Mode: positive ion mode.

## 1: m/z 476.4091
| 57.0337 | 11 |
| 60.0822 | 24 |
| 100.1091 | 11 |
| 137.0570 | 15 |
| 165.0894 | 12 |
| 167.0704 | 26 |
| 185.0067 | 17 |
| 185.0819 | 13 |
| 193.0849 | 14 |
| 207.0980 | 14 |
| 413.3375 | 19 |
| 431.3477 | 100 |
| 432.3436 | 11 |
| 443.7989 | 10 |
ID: Best ion formula, uncertain: C30H54NO3+.

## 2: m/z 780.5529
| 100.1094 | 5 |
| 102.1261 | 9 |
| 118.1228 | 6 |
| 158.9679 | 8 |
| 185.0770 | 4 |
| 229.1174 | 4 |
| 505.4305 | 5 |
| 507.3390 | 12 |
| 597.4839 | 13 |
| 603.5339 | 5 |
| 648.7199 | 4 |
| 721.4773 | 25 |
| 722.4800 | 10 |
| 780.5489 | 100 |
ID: Tentatively the lipid PC 36:5 (C44H79NO8P, [M]+).

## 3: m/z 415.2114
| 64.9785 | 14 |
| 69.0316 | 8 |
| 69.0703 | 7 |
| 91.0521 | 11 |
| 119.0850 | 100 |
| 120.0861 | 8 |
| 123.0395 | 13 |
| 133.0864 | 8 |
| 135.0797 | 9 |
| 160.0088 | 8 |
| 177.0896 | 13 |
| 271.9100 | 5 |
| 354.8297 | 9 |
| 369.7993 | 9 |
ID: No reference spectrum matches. No confident formula. Small ions: 133.0864 C6H13O3+, 119.0850 C9H11+, 69.0703 C5H9+.

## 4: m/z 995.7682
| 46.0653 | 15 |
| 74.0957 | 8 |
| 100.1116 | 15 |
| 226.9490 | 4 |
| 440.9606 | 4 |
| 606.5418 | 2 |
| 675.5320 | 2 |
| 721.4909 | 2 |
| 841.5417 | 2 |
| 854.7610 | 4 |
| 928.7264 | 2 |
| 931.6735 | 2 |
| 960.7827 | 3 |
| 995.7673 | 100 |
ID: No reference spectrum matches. No confident formula. Small ions: 100.1116 C6H14N+, 74.0957 C4H12N+, 46.0653 C2H8N+.

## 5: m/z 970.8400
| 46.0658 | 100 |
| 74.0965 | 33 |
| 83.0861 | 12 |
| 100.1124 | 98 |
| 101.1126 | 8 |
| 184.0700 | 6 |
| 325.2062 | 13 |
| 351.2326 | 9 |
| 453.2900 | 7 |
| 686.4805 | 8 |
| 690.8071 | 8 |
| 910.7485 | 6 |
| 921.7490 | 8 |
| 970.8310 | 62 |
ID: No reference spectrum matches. No confident formula. Small ions: 100.1124 C6H14N+, 83.0861 C6H11+, 74.0965 C4H12N+, 46.0658 C2H8N+.

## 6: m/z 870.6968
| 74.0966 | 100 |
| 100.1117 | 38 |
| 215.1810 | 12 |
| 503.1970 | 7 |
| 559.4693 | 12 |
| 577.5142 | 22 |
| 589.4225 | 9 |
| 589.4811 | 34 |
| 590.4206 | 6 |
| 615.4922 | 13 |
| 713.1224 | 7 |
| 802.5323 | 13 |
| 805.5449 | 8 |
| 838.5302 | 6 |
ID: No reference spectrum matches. No confident formula. Small ions: 100.1117 C6H14N+, 74.0966 C4H12N+.

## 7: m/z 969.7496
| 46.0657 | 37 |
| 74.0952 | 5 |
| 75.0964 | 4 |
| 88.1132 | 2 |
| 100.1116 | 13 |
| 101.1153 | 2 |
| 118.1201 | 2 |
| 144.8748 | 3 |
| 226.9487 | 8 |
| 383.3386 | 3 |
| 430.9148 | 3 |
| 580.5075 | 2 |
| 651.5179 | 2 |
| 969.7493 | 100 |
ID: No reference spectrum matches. No confident formula. Small ions: 100.1116 C6H14N+, 46.0657 C2H8N+.

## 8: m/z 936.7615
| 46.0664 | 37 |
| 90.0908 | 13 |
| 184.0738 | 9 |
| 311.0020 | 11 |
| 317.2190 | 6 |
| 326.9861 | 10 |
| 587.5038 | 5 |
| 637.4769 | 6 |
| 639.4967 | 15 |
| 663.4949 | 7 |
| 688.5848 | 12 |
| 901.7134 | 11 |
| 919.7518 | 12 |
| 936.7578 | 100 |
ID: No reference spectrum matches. No confident formula. Small ions: 90.0908 C4H12NO+.

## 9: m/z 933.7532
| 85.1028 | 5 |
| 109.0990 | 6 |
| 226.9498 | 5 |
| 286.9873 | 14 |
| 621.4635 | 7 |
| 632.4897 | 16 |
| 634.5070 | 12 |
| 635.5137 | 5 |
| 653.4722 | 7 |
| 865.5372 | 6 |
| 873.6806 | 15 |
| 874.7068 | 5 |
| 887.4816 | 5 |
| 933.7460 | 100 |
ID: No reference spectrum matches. No confident formula.

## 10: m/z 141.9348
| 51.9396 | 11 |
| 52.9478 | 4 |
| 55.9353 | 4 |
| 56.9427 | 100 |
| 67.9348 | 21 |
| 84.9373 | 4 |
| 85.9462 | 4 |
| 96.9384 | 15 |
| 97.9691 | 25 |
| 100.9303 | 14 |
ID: Reads as inorganic or metal-containing ion.

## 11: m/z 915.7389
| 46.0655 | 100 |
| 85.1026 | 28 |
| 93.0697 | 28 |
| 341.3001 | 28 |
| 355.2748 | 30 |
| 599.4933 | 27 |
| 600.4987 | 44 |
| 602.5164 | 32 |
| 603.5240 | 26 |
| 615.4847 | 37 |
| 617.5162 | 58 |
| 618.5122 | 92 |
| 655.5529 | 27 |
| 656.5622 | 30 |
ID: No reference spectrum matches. No confident formula. Small ions: 93.0697 C7H9+, 46.0655 C2H8N+.

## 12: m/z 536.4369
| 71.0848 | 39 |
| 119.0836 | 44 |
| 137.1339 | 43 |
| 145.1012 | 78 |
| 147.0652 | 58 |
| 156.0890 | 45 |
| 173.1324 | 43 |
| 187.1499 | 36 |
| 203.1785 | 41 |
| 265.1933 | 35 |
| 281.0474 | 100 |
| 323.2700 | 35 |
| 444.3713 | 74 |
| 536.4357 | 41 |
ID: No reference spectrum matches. No confident formula. Small ions: 173.1324 C13H17+, 145.1012 C11H13+, 71.0848 C5H11+.

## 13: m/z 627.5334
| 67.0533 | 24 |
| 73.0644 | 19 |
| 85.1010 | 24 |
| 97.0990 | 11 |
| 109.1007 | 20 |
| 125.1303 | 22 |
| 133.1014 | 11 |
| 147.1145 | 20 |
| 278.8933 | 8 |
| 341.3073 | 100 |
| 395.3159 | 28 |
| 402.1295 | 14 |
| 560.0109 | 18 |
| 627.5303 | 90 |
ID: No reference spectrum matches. No confident formula. Small ions: 133.1014 C10H13+, 109.1007 C8H13+, 85.1010 C6H13+, 67.0533 C5H7+.

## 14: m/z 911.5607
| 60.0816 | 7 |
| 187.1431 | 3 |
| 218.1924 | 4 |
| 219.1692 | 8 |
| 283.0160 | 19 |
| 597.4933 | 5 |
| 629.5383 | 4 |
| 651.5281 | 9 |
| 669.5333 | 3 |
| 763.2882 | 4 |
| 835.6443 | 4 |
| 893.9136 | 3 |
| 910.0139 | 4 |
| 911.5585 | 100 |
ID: Tentatively the lipid PI 38:3 (C47H85O13P, [M+Na]+).

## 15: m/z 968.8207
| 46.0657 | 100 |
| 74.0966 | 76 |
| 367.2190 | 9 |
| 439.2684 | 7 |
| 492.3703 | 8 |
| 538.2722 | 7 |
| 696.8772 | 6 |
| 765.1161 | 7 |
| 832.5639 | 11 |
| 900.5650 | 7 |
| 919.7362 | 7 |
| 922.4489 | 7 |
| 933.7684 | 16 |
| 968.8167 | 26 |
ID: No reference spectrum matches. No confident formula. Small ions: 74.0966 C4H12N+, 46.0657 C2H8N+.

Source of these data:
Organism or sample type: Homo sapiens
MS platform: 6545 Q-TOF LC/MS
Study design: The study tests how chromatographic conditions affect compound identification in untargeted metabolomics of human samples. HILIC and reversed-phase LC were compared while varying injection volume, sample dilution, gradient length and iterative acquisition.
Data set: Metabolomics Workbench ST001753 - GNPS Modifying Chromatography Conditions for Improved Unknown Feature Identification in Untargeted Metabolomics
Tags: GNPS
